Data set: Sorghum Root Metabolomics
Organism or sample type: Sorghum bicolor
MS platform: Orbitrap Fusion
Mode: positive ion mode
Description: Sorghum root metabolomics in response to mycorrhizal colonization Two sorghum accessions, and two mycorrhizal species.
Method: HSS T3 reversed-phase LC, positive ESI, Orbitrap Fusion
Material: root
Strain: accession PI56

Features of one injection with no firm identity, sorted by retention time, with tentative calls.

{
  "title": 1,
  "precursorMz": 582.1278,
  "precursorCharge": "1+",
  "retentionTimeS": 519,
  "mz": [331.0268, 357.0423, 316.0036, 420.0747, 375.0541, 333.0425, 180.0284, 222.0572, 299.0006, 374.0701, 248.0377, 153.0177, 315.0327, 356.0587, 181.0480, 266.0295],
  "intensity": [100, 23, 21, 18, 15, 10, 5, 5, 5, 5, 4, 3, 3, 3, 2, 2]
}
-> Mass differences fit C6H10O5 to 420.0747. Likely formula C25H27NO13S ([M+H]+, ion C25H28NO13S+). Confidence 0.86.

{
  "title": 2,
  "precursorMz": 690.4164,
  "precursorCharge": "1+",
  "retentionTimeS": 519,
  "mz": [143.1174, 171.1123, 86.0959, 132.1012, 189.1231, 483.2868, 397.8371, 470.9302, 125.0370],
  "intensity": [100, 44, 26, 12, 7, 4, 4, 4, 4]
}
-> Small ions: 171.1123 C8H15N2O2+, 143.1174 C7H15N2O+, 86.0959 C5H12N+. Commonly read as 86.0959 (leucine or isoleucine immonium), though other structures fit. Formula: undetermined. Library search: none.

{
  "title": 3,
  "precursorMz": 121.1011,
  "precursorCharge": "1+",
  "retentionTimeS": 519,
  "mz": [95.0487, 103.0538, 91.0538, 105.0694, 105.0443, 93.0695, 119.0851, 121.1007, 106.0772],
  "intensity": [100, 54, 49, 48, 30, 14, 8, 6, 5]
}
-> Mass differences fit C2H4 to 93.0695. Fragment formulas: 105.0694 C8H9+, 93.0695 C7H9+, 91.0538 C7H7+. Composition C9H13+; not identified further. Some main peaks are unassigned, so the spectrum may be mixed.

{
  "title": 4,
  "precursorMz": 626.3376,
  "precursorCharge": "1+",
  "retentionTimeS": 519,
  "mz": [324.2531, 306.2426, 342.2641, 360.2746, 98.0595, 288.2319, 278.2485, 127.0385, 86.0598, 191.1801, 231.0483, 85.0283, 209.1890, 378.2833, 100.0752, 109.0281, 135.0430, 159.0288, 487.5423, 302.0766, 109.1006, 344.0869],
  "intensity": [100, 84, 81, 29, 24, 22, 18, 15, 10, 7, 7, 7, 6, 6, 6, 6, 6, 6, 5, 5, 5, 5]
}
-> Small ions: 127.0385 C6H7O3+, 98.0595 C5H8NO+, 86.0598 C4H8NO+. Formula: undetermined. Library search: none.

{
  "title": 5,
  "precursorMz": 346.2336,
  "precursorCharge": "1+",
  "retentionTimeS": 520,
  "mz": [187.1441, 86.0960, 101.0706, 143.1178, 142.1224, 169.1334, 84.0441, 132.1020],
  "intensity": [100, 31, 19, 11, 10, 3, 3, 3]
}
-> [M+H]+ of C16H31N3O5; a weak lead is Thr-Leu-Ile, CCC(C)C(NC(=O)C(CC(C)C)NC(=O)C(N)C(C)O)C(=O)O or something close to it. Likely class: Polypeptides. Confidence 0.51.
Possible structures for C16H31N3O5 [M+H]+ (probability): Thr-Ile-Leu, CCC(C)C(NC(=O)C(N)C(C)O)C(=O)NC(CC(C)C)C(=O)O (0.10) | Thr-Ile-Ile, CCC(C)C(NC(=O)C(NC(=O)C(N)C(C)O)C(C)CC)C(=O)O (0.08) | Thr-Leu-Ile, CCC(C)C(NC(=O)C(CC(C)C)NC(=O)C(N)C(C)O)C(=O)O (0.05) | Thr-Leu-Leu, CC(C)CC(NC(=O)C(CC(C)C)NC(=O)C(N)C(C)O)C(=O)O (0.04) | not listed (0.73)

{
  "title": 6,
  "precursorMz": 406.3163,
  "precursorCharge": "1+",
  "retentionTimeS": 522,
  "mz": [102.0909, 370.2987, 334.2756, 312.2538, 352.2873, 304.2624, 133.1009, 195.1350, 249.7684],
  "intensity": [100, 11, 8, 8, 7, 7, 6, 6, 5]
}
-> Likely formula C21H43NO6 ([M+H]+, ion C21H44NO6+). Confidence 0.83.

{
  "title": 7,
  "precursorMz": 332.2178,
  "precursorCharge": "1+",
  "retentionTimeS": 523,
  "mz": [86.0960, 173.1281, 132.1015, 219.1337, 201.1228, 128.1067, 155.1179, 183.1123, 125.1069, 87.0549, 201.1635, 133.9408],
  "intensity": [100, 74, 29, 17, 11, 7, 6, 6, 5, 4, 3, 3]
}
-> Fragment formulas: 219.1337 C9H19N2O4+, 173.1281 C8H17N2O2+, 132.1015 C6H14NO2+, 86.0960 C5H12N+. [M+H]+ of C15H29N3O5; a weak lead is Leu-Ser-Ile, CCC(C)C(NC(=O)C(CO)NC(=O)C(N)CC(C)C)C(=O)O or something close to it. Confidence 0.51.
Possible structures for C15H29N3O5 [M+H]+ (probability): Ile-Ser-Ile, CCC(C)C(N)C(=O)NC(CO)C(=O)NC(C(=O)O)C(C)CC (0.11) | Leu-Ser-Leu, CC(C)CC(N)C(=O)NC(CO)C(=O)NC(CC(C)C)C(=O)O (0.06) | Ile-Ser-Leu, CCC(C)C(N)C(=O)NC(CO)C(=O)NC(CC(C)C)C(=O)O (0.04) | Leu-Ser-Ile, CCC(C)C(NC(=O)C(CO)NC(=O)C(N)CC(C)C)C(=O)O (0.04) | not listed (0.75)

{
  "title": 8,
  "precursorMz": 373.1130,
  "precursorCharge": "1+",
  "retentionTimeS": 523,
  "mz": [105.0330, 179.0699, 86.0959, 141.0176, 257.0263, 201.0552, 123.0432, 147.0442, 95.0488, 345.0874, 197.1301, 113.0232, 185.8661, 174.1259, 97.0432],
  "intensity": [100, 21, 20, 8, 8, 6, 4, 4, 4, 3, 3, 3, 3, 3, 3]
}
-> Small ions: 141.0176 C6H5O4+, 86.0959 C5H12N+. Commonly read as 86.0959 (leucine or isoleucine immonium), though other structures fit. Formula: undetermined. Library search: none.

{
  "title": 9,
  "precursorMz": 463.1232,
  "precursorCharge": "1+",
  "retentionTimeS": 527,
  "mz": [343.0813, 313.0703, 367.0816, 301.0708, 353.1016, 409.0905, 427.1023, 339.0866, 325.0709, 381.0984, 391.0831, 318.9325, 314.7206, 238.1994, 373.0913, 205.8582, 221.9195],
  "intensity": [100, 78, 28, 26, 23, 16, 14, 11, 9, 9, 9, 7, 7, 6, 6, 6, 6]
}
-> Mass differences fit 3 H2O to 409.0905. Composition C22H23O11+; not identified further.

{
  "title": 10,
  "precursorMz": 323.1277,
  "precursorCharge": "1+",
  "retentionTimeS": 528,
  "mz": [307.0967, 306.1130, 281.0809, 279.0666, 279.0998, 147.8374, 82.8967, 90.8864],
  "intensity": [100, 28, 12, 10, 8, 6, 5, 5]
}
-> Mass differences fit C3H6 to 281.0809. Composition C20H19O4+; not identified further.

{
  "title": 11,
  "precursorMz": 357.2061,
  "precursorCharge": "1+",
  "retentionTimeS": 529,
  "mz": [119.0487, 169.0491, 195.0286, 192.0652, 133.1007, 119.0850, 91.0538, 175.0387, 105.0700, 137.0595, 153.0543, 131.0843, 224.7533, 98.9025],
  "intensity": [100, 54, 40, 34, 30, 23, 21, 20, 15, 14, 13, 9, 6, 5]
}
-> Peaks explained: 169.0491 C8H9O4+, 133.1007 C10H13+, 119.0487 C8H7O+. Ion formula probably C22H29O4+. Confidence 0.86.

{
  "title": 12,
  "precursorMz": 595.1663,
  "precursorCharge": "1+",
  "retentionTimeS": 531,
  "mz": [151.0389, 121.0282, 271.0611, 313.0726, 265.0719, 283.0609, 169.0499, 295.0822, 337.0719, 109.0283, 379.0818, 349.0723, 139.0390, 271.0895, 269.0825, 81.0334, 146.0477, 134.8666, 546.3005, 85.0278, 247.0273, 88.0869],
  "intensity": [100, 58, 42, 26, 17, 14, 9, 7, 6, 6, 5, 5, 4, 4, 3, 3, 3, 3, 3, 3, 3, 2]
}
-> [M]+ of C27H31O15; a weak lead is Cyanidin-3-O-rutinoside, CC1OC(OCC2OC(Oc3cc4c(O)cc(O)cc4[o+]c3-c3ccc(O)c(O)c3)C(O)C(O)C2O)C(O)C(O)C1O or something close to it. Likely class: Flavonoids. A better scan would help confirm this. Confidence 0.53.
Possible structures (probability): Cyanidin-3-O-rutinoside, CC1OC(OCC2OC(Oc3cc4c(O)cc(O)cc4[o+]c3-c3ccc(O)c(O)c3)C(O)C(O)C2O)C(O)C(O)C1O as [M]+ (0.53) | kaempferol-3-O-rutinoside, CC1OC(OCC2OC(Oc3c(-c4ccc(O)cc4)oc4cc(O)cc(O)c4c3=O)C(O)C(O)C2O)C(O)C(O)C1O as [M+H]+ (0.03) | not listed (0.44)

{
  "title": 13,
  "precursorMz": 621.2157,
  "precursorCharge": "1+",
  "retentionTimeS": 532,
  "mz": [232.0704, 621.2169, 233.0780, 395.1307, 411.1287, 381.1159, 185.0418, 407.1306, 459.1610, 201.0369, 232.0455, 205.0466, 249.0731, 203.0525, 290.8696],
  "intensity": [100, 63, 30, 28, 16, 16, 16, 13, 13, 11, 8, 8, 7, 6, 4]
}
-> Mass differences fit C6H10O5 to 459.1610. [M+Na]+ of C28H38O14; a weak lead is COc1cc(C(O)C(COC2OC(CO)C(O)C(O)C2O)Oc2c(OC)cc(C=CCO)cc2OC)cc(OC)c1O or something close to it. Confidence 0.53.
Possible structures for C28H38O14 [M+Na]+ (probability): COc1cc(C(O)C(COC2OC(CO)C(O)C(O)C2O)Oc2c(OC)cc(C=CCO)cc2OC)cc(OC)c1O (0.14) | not listed (0.86)

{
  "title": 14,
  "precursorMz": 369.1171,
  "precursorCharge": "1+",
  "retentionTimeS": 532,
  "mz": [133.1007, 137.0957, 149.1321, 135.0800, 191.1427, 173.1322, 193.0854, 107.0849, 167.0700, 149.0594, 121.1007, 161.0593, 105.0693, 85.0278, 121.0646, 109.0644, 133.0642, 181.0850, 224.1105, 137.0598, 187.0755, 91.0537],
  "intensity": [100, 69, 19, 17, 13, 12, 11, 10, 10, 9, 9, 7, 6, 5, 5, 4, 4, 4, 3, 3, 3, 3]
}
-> Mass differences fit C6H8O6 to 193.0854. Ion formula probably C17H21O9+. A better scan would help confirm this. Confidence 0.83.

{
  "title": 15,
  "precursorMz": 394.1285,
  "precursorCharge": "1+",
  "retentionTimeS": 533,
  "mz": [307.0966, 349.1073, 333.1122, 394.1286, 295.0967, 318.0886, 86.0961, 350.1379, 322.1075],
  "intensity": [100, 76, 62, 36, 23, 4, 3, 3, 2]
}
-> Ion formula probably C22H20NO6+.
